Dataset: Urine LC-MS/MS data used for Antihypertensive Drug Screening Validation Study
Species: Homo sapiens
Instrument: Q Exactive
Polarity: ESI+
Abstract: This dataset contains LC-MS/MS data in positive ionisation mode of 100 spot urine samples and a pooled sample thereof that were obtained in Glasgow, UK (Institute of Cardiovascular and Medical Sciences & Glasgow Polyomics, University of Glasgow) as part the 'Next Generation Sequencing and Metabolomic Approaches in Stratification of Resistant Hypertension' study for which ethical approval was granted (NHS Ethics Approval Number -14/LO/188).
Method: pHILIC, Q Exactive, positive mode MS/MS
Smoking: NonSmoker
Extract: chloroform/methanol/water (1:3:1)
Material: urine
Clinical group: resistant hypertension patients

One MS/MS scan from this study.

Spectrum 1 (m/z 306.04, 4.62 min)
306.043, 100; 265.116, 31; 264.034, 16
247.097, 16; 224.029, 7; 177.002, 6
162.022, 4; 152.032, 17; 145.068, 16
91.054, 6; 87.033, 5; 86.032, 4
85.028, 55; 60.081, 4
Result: By mass alone: 91.054 C7H7+, 85.028 C4H5O2+, 60.081 C3H10N+. Often a marker: 85.028 (the acylcarnitine marker); isomers are possible.
